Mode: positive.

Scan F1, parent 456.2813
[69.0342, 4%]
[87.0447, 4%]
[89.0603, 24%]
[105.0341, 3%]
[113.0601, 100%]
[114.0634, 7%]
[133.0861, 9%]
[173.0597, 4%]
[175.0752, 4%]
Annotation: Fragments with one fitting formula: 113.0601 C6H9O2+, 89.0603 C4H9O2+. Commonly read as 89.0603 (polyethylene glycol unit), though other structures fit. No confident formula. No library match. tR 449 s.

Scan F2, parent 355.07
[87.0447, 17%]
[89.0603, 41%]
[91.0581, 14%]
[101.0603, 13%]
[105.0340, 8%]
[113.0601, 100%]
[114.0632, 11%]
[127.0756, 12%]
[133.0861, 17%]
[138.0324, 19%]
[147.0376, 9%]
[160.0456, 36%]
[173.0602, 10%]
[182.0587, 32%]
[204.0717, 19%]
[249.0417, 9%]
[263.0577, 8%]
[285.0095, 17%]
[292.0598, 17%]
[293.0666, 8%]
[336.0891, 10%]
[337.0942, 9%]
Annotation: Fragments with one fitting formula: 113.0601 C6H9O2+, 101.0603 C5H9O2+, 89.0603 C4H9O2+, 87.0447 C4H7O2+. Commonly read as 89.0603 (polyethylene glycol unit), though other structures fit. No confident formula. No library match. tR 455 s.

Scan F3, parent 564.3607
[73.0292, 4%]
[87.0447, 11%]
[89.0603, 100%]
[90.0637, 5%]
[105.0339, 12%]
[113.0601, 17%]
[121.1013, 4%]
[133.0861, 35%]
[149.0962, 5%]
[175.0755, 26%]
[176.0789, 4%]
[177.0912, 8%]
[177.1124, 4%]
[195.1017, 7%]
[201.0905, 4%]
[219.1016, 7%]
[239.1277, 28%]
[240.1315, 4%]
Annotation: Fragments with one fitting formula: 113.0601 C6H9O2+, 89.0603 C4H9O2+, 87.0447 C4H7O2+. Commonly read as 89.0603 (polyethylene glycol unit), though other structures fit. No confident formula. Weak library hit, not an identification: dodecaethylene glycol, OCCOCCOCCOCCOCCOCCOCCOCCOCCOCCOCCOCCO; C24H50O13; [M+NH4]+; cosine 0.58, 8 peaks. tR 458 s.

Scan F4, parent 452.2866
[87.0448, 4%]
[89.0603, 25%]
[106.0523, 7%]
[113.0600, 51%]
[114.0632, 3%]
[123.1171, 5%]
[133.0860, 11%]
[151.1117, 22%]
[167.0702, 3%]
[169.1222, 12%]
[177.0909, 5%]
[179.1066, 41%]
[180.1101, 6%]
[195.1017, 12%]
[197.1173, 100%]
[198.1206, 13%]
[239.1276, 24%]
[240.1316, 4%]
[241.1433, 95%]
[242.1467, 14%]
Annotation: Fragments with one fitting formula: 113.0600 C6H9O2+, 89.0603 C4H9O2+. Commonly read as 89.0603 (polyethylene glycol unit), though other structures fit. No confident formula. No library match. tR 463 s.

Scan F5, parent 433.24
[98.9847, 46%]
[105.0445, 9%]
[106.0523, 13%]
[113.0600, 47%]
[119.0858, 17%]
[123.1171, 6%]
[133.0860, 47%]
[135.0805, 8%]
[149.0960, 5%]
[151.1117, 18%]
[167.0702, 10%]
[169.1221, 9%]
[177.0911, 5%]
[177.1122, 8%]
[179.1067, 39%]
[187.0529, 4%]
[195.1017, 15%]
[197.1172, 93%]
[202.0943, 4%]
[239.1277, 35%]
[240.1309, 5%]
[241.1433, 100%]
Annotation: Fragments with one fitting formula: 123.1171 C9H15+, 119.0858 C9H11+, 113.0600 C6H9O2+. No confident formula. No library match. tR 464 s.

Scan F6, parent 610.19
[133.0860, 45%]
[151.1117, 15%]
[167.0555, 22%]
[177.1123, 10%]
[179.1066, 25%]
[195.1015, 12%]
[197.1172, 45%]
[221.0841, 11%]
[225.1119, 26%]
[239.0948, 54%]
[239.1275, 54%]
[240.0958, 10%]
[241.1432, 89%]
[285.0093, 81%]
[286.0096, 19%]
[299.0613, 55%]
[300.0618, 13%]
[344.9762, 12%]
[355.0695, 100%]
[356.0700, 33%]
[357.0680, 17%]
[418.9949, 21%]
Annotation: Likely siloxane background ion. This scan alone may not settle the call. tR 466 s.

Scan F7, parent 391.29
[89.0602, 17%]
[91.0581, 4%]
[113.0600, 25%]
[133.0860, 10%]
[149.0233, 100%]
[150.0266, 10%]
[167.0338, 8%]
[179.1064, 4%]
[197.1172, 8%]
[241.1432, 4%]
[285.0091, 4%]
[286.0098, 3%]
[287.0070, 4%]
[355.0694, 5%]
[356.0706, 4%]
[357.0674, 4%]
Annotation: Fragments with one fitting formula: 113.0600 C6H9O2+, 89.0602 C4H9O2+. Commonly read as 89.0602 (polyethylene glycol unit), though other structures fit. No confident formula. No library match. tR 468 s.

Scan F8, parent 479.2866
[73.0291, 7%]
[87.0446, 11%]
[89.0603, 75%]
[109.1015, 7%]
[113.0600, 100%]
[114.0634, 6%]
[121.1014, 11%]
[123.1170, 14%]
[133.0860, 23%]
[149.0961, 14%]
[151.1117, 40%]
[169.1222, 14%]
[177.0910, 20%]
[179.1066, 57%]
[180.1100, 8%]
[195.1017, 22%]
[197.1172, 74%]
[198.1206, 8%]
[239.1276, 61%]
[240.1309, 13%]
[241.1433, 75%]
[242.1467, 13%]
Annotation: Fragments with one fitting formula: 123.1170 C9H15+, 121.1014 C9H13+, 113.0600 C6H9O2+, 109.1015 C8H13+, 89.0603 C4H9O2+, 87.0446 C4H7O2+, 73.0291 C3H5O2+. Commonly read as 89.0603 (polyethylene glycol unit), though other structures fit. No confident formula. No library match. tR 469 s.

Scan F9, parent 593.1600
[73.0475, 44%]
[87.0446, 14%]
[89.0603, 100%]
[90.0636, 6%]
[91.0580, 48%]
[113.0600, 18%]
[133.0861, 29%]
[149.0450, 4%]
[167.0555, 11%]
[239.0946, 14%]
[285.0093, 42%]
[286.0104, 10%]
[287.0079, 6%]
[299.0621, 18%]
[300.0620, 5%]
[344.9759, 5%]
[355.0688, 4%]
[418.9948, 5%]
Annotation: Likely siloxane background ion. This scan alone may not settle the call. tR 472 s.

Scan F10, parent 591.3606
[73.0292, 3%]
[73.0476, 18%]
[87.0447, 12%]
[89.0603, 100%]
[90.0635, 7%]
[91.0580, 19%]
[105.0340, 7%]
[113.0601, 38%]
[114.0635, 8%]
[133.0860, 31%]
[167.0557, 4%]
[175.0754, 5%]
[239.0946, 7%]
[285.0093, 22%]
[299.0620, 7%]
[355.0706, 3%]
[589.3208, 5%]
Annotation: Fragments with one fitting formula: 113.0601 C6H9O2+, 89.0603 C4H9O2+, 87.0447 C4H7O2+. Commonly read as 89.0603 (polyethylene glycol unit), though other structures fit. No confident formula. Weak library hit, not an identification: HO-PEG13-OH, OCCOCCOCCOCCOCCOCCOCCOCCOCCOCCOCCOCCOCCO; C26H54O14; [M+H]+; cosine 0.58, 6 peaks. tR 473 s.

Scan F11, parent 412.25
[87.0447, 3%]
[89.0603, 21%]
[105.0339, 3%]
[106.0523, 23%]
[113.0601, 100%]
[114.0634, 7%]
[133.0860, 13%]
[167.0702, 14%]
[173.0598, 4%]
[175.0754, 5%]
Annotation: Fragments with one fitting formula: 113.0601 C6H9O2+, 89.0603 C4H9O2+. Commonly read as 89.0603 (polyethylene glycol unit), though other structures fit. No confident formula. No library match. tR 473 s.

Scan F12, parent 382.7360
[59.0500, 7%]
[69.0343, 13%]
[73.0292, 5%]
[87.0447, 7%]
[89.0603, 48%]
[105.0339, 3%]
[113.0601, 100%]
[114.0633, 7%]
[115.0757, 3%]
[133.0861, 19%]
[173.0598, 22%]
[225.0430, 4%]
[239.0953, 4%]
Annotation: Fragments with one fitting formula: 113.0601 C6H9O2+, 89.0603 C4H9O2+, 87.0447 C4H7O2+, 69.0343 C4H5O+, 59.0500 C3H7O+. Commonly read as 89.0603 (polyethylene glycol unit), though other structures fit. No confident formula. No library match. tR 474 s.

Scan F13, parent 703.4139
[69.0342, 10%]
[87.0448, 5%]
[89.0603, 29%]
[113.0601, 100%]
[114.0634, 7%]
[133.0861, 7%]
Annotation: Fragments with one fitting formula: 113.0601 C6H9O2+, 89.0603 C4H9O2+, 69.0342 C4H5O+. Commonly read as 89.0603 (polyethylene glycol unit), though other structures fit. No confident formula. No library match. tR 475 s.

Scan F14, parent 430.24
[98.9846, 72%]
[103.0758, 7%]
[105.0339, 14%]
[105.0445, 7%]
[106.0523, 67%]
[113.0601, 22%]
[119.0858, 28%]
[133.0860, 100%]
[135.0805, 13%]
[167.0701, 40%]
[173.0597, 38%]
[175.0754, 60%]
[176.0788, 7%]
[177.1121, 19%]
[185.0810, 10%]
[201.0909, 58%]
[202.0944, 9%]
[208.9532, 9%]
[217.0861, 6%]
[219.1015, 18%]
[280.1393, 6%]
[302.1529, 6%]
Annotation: Fragments with one fitting formula: 119.0858 C9H11+, 113.0601 C6H9O2+, 103.0758 C5H11O2+. No confident formula. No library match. tR 476 s.

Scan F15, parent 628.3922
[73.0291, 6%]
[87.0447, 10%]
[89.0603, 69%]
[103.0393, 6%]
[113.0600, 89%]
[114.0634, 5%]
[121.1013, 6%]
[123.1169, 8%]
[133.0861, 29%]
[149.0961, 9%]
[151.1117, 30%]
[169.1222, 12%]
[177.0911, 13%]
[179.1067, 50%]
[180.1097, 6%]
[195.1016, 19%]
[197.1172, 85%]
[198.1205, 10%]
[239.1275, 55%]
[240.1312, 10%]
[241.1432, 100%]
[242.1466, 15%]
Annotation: Fragments with one fitting formula: 123.1169 C9H15+, 121.1013 C9H13+, 113.0600 C6H9O2+, 103.0393 C4H7O3+, 89.0603 C4H9O2+, 87.0447 C4H7O2+, 73.0291 C3H5O2+. Commonly read as 89.0603 (polyethylene glycol unit), though other structures fit. No confident formula. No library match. tR 478 s.

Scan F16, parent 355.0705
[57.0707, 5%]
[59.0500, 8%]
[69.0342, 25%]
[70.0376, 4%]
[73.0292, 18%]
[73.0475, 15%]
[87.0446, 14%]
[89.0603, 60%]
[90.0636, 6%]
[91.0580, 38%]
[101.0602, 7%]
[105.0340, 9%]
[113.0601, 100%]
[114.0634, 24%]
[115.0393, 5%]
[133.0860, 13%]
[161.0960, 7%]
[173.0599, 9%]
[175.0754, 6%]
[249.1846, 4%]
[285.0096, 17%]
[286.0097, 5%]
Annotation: Likely siloxane background ion. This scan alone may not settle the call. tR 478 s.

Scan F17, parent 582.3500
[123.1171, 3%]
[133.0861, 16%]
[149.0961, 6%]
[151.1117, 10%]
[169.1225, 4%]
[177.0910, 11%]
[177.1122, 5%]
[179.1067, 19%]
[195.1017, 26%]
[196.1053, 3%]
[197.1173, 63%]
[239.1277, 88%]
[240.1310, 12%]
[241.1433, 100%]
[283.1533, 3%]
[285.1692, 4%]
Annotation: No confident formula. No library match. tR 479 s.

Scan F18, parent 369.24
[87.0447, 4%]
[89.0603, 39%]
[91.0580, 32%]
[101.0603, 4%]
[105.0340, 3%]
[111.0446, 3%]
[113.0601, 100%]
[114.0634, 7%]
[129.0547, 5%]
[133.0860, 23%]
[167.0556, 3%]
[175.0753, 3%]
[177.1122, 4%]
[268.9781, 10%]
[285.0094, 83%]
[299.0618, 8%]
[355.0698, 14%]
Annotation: Likely siloxane background ion. tR 480 s.

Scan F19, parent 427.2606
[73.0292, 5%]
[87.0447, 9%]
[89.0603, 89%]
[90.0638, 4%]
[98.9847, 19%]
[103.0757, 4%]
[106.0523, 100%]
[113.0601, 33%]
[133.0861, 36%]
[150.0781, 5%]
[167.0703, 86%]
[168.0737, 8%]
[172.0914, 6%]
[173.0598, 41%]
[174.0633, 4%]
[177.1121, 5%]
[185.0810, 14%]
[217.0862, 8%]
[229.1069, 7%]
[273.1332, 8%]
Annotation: Fragments with one fitting formula: 150.0781 C6H8N5+, 113.0601 C6H9O2+, 89.0603 C4H9O2+, 87.0447 C4H7O2+. Commonly read as 89.0603 (polyethylene glycol unit), though other structures fit. No confident formula. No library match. tR 480 s.

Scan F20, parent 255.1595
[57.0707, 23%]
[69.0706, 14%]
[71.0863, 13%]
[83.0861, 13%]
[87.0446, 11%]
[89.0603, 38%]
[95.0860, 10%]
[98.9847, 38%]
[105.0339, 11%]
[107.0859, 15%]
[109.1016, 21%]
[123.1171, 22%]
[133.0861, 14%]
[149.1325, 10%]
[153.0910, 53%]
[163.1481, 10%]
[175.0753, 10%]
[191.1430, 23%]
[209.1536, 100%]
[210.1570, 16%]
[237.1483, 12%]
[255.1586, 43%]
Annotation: Fragments with one fitting formula: 123.1171 C9H15+, 109.1016 C8H13+, 107.0859 C8H11+, 95.0860 C7H11+, 89.0603 C4H9O2+, 87.0446 C4H7O2+, 83.0861 C6H11+, 71.0863 C5H11+, 69.0706 C5H9+, 57.0707 C4H9+. Commonly read as 89.0603 (polyethylene glycol unit), though other structures fit. No confident formula. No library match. tR 482 s.

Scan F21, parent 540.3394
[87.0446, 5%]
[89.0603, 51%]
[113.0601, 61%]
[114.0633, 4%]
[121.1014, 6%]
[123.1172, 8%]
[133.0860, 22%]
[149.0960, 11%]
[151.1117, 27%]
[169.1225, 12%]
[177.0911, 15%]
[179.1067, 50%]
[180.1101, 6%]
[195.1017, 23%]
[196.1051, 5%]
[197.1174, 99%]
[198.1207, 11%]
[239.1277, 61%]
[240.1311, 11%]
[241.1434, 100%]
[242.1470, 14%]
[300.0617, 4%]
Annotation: Fragments with one fitting formula: 123.1172 C9H15+, 121.1014 C9H13+, 113.0601 C6H9O2+, 89.0603 C4H9O2+. Commonly read as 89.0603 (polyethylene glycol unit), though other structures fit. No confident formula. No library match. tR 483 s.

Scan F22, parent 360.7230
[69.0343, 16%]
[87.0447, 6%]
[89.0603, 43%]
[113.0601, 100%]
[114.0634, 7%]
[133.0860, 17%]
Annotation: Fragments with one fitting formula: 113.0601 C6H9O2+, 89.0603 C4H9O2+, 87.0447 C4H7O2+, 69.0343 C4H5O+. Commonly read as 89.0603 (polyethylene glycol unit), though other structures fit. No confident formula. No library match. tR 483 s.

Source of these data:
Sample origin: Theonella swinhoei
Acquired on: Q Exactive
Preparation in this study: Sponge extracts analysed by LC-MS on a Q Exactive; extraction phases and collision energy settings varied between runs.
Study: Theonella swinhoei (white chemotype)
